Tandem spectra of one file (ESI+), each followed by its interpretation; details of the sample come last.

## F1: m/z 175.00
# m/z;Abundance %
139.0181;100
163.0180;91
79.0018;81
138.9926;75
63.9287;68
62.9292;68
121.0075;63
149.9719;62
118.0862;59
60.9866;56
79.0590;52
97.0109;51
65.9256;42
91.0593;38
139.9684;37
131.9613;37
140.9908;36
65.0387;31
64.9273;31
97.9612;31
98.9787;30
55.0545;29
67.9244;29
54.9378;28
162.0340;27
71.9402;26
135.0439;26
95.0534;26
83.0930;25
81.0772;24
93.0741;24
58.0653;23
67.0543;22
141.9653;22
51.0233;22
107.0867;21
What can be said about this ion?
Reads as inorganic or metal-containing ion. A better scan would help confirm this. Confidence 0.78. Retention 238 s.

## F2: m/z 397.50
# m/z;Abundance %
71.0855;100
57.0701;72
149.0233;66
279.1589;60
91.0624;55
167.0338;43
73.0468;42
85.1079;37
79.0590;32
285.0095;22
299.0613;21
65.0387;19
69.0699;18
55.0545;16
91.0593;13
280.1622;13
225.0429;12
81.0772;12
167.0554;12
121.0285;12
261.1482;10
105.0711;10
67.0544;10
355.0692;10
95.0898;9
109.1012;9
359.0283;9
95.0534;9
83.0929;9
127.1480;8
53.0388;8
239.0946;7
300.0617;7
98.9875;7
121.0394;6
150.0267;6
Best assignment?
Reads as inorganic or metal-containing ion. A better scan would help confirm this. Confidence 0.78. Retention 235 s.

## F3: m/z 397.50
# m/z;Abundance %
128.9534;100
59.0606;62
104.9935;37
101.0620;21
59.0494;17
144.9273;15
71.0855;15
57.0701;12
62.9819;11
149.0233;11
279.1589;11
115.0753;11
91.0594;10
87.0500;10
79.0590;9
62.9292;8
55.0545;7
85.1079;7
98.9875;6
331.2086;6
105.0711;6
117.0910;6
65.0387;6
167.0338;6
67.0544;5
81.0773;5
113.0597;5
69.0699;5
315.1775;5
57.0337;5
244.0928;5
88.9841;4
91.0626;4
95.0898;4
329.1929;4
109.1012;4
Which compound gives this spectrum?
Reads as inorganic or metal-containing ion. A better scan would help confirm this. Confidence 0.78. Retention 238 s.

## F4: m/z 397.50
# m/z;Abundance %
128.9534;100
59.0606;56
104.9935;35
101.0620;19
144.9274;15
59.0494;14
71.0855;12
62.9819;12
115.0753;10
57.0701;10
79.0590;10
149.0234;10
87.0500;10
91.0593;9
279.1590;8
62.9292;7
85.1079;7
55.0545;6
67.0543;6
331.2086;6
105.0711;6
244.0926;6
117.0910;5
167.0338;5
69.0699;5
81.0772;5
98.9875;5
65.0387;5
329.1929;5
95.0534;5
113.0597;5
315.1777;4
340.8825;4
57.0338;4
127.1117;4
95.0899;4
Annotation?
Reads as inorganic or metal-containing ion. A better scan would help confirm this. Confidence 0.78. Retention 239 s.

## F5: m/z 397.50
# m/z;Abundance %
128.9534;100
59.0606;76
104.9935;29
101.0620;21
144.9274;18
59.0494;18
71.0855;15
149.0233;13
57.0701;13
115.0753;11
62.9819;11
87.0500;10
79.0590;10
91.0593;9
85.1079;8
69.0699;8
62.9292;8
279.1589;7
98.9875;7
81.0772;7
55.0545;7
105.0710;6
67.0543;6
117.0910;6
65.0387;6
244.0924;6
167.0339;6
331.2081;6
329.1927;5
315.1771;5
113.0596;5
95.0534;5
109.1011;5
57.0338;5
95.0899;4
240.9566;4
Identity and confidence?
Reads as inorganic or metal-containing ion. A better scan would help confirm this. Confidence 0.78. Retention 240 s.

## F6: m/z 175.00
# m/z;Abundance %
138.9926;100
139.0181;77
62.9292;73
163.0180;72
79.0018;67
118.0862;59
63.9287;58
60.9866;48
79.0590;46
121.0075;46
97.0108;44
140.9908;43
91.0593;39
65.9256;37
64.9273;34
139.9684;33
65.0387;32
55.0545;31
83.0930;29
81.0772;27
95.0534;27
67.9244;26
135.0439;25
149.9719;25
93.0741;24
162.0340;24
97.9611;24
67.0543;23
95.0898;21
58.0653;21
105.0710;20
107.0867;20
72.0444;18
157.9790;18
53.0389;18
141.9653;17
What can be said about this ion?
Reads as inorganic or metal-containing ion. A better scan would help confirm this. Confidence 0.78. Retention 239 s.

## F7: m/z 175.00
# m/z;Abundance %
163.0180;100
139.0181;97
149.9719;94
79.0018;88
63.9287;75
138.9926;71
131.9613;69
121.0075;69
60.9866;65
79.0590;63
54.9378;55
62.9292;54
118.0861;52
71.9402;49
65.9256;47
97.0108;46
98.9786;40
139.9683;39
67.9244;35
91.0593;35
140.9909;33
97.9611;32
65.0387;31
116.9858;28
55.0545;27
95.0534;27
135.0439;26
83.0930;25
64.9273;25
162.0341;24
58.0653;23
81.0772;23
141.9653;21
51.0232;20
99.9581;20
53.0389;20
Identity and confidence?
Reads as inorganic or metal-containing ion. A better scan would help confirm this. Confidence 0.78. Retention 238 s.

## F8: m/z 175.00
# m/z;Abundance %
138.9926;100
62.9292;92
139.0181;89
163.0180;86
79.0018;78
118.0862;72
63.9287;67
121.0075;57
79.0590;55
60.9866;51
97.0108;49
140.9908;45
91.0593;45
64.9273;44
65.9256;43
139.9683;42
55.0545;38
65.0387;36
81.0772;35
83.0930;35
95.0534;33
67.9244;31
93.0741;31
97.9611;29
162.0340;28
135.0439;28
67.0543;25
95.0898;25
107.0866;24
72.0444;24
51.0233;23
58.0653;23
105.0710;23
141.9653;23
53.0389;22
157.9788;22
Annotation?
Reads as inorganic or metal-containing ion. A better scan would help confirm this. Confidence 0.78. Retention 240 s.

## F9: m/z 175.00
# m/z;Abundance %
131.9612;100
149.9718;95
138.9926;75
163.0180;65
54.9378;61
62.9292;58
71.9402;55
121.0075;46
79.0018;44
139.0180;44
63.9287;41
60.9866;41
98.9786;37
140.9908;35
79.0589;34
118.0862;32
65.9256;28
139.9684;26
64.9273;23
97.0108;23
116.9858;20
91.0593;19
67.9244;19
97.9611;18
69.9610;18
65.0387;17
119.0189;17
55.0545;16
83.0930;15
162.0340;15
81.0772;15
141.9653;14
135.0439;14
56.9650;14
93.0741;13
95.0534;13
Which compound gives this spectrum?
Reads as inorganic or metal-containing ion. A better scan would help confirm this. Confidence 0.78. Retention 237 s.

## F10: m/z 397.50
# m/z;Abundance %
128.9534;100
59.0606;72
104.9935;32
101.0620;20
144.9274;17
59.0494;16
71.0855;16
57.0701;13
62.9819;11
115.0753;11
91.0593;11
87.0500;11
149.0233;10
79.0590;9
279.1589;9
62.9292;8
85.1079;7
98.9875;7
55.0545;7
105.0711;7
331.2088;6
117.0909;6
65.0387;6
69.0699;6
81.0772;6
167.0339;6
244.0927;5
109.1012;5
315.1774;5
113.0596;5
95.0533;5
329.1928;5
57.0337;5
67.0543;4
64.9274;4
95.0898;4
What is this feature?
Reads as inorganic or metal-containing ion. A better scan would help confirm this. Confidence 0.78. Retention 240 s.

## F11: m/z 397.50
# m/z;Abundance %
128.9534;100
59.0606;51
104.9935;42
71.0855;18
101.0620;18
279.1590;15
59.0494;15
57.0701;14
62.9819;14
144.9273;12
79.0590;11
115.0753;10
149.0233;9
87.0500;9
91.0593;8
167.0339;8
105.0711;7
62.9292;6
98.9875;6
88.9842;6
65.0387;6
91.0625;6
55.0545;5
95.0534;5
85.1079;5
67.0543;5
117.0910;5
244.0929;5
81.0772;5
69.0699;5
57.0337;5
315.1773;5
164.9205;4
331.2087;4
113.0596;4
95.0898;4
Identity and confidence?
Reads as inorganic or metal-containing ion. A better scan would help confirm this. Confidence 0.78. Retention 237 s.

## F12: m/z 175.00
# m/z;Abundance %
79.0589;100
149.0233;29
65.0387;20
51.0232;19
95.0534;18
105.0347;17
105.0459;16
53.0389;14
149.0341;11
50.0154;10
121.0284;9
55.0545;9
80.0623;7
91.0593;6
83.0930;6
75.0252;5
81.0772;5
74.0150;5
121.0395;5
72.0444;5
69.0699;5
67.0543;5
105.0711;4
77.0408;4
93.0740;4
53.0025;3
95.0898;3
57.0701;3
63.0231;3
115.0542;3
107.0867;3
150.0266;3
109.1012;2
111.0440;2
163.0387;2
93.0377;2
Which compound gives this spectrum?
Reads as inorganic or metal-containing ion. A better scan would help confirm this. Confidence 0.78. Retention 236 s.

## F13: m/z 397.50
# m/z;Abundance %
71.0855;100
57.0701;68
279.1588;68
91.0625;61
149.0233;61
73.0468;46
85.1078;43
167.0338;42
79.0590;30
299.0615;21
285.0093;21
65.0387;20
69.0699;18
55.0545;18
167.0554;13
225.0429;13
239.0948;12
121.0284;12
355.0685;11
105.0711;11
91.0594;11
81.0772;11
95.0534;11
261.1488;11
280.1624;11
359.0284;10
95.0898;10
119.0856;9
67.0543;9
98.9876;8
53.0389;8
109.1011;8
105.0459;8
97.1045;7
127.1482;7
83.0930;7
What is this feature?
Reads as inorganic or metal-containing ion. A better scan would help confirm this. Confidence 0.78. Retention 236 s.

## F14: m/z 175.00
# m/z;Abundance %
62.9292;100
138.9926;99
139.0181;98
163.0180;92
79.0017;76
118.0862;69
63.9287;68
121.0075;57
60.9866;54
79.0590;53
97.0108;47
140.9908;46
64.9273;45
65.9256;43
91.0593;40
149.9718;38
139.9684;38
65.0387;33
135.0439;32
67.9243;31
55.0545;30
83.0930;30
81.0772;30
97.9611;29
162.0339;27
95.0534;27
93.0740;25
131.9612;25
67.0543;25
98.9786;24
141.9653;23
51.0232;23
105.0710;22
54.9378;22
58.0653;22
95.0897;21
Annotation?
Reads as inorganic or metal-containing ion. A better scan would help confirm this. Confidence 0.78. Retention 239 s.

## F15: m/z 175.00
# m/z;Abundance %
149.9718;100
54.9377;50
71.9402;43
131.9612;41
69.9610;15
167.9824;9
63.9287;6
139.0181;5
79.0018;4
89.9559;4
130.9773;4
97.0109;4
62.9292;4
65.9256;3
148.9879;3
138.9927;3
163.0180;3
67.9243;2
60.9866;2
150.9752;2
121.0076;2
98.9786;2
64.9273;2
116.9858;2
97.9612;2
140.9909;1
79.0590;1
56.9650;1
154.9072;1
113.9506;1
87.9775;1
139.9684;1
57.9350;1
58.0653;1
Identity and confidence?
Reads as inorganic or metal-containing ion. Confidence 0.80. Retention 236 s.

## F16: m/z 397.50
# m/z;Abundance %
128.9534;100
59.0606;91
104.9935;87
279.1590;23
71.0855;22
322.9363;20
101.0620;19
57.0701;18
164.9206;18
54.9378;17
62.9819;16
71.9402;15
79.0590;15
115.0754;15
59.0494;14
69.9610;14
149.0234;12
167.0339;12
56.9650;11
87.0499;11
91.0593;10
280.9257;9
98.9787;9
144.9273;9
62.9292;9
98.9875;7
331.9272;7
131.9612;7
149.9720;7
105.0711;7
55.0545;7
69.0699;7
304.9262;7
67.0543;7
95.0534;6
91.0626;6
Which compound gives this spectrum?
Reads as inorganic or metal-containing ion. A better scan would help confirm this. Confidence 0.78. Retention 237 s.

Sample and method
Mass spectrometer: Q Exactive HF-X
Extract: water (water-soluble organic compounds)
Run type: standard
Material: retention time index standard mix
Data set: MCOH LC-Orbitrap HRMS ESI+ WSOC Dataset
